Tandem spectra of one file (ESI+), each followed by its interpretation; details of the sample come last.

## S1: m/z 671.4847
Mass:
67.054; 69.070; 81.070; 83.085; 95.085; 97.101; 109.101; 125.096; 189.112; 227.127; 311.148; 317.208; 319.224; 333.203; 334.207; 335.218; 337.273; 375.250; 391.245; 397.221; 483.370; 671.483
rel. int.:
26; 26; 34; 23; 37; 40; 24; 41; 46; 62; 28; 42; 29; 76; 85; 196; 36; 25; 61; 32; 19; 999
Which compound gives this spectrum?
Ion formula probably C39H68NaO7+. RT = 9.0 min.
Peak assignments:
671.483 = C39H68NaO7+ precursor
397.221 = C21H33O7+
391.245 = C21H36NaO5+
375.250 = C21H36NaO4+
337.273 = C21H37O3+
335.218 = C18H32NaO4+
333.203 = C18H30NaO4+
319.224 = C18H32NaO3+
317.208 = C18H30NaO3+
311.148 = C16H23O6+
227.127 = C12H19O4+
189.112 = C9H17O4+
125.096 = C8H13O+
109.101 = C8H13+
97.101 = C7H13+
95.085 = C7H11+
83.085 = C6H11+
81.070 = C6H9+
69.070 = C5H9+
67.054 = C5H7+

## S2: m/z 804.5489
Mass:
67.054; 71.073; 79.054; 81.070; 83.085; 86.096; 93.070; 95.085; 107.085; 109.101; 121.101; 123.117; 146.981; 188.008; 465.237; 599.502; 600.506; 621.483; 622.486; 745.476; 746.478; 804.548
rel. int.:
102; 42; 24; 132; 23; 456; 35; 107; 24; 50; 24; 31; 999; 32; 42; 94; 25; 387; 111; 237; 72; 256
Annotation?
A weak lead: PC 36:4, C44H80NO8P, [M+Na]+. Confidence 0.60. RT = 9.0 min.
Peak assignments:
804.548 = C44H80NNaO8P+ precursor
745.476 = C41H71NaO8P+
465.237 = C23H39NaO6P+
146.981 = C2H5NaO4P+
109.101 = C8H13+
95.085 = C7H11+
86.096 = C5H12N+
81.070 = C6H9+
67.054 = C5H7+

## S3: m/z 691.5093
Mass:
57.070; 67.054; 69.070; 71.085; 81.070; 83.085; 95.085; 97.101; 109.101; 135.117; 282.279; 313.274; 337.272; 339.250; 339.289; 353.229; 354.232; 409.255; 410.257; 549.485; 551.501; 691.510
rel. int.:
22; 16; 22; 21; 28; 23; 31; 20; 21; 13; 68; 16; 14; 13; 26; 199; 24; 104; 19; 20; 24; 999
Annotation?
Small ions: 135.117 C10H15+, 109.101 C8H13+, 97.101 C7H13+, 95.085 C7H11+, 83.085 C6H11+, 81.070 C6H9+, 71.085 C5H11+, 69.070 C5H9+, 67.054 C5H7+, 57.070 C4H9+. RT = 9.1 min

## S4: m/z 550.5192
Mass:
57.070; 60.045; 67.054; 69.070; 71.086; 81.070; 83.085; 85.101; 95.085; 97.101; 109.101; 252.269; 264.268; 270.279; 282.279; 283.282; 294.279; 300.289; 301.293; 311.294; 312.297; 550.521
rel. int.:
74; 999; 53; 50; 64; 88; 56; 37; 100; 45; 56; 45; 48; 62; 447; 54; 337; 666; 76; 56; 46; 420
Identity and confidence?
Ion C35H68NO3+, likely [M+H-H2O]+ of C35H69NO4; structure open. Confidence 0.85. RT = 9.1 min.
Peak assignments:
550.521 = C35H68NO3+ precursor
311.294 = C20H39O2+
300.289 = C18H38NO2+
294.279 = C19H36NO+
282.279 = C18H36NO+
270.279 = C17H36NO+
264.268 = C18H34N+
252.269 = C17H34N+
109.101 = C8H13+
97.101 = C7H13+
95.085 = C7H11+
83.085 = C6H11+
81.070 = C6H9+
71.086 = C5H11+
69.070 = C5H9+
67.054 = C5H7+
60.045 = C2H6NO+
57.070 = C4H9+

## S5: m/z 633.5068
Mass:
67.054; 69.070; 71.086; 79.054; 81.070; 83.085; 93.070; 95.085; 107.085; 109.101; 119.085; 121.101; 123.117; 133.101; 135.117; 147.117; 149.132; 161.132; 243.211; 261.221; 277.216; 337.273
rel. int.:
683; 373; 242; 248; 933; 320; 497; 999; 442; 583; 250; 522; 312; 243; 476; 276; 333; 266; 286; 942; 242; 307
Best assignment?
Ion formula probably C39H69O6+. RT = 9.1 min.
Peak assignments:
337.273 = C21H37O3+
277.216 = C18H29O2+
261.221 = C18H29O+
243.211 = C18H27+
161.132 = C12H17+
149.132 = C11H17+
147.117 = C11H15+
135.117 = C10H15+
133.101 = C10H13+
123.117 = C9H15+
121.101 = C9H13+
119.085 = C9H11+
109.101 = C8H13+
107.085 = C8H11+
95.085 = C7H11+
93.070 = C7H9+
83.085 = C6H11+
81.070 = C6H9+
79.054 = C6H7+
71.086 = C5H11+
69.070 = C5H9+
67.054 = C5H7+

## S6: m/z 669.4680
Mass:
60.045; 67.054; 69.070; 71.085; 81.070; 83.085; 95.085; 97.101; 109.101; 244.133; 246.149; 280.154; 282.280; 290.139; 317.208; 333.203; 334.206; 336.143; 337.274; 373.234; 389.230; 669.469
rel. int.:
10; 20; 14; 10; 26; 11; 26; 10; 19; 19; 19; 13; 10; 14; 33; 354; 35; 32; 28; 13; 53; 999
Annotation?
Ion formula probably C39H66NaO7+. RT = 9.1 min.
Peak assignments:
669.469 = C39H66NaO7+ precursor
389.230 = C21H34NaO5+
337.274 = C21H37O3+
333.203 = C18H30NaO4+
317.208 = C18H30NaO3+
109.101 = C8H13+
95.085 = C7H11+
81.070 = C6H9+
67.054 = C5H7+

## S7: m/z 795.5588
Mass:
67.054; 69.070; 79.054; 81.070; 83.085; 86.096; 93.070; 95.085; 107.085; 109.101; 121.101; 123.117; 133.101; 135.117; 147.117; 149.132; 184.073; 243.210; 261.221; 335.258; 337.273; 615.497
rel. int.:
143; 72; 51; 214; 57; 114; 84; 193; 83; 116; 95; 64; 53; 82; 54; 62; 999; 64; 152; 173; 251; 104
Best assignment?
Ion formula probably C42H81N2NaO8P+. Another ion of the same compound would help confirm this. Confidence 0.61. RT = 9.1 min.
Peak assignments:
261.221 = C18H29O+
243.210 = C18H27+
149.132 = C11H17+
147.117 = C11H15+
135.117 = C10H15+
133.101 = C10H13+
123.117 = C9H15+
121.101 = C9H13+
109.101 = C8H13+
107.085 = C8H11+
95.085 = C7H11+
93.070 = C7H9+
86.096 = C5H12N+
83.085 = C6H11+
81.070 = C6H9+
79.054 = C6H7+
69.070 = C5H9+
67.054 = C5H7+

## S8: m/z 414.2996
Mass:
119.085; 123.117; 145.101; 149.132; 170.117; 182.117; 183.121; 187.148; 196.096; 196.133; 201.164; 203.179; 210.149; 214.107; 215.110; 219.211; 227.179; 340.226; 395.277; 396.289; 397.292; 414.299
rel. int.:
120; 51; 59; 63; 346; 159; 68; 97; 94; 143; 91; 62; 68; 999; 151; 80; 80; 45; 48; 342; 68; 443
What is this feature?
Ion C26H40NO3+, likely [M+H]+ of C26H39NO3; structure open. RT = 9.1 min

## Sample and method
Source: Alternaria
Instrument: Q Exactive
Study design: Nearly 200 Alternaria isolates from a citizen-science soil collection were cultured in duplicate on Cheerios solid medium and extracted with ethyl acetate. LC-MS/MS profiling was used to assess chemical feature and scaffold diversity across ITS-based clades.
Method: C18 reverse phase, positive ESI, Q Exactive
Time: 3 weeks
Material: fungal culture extract
Extract: ethyl acetate
Project: Chemical and Genetic Fungal Diversity
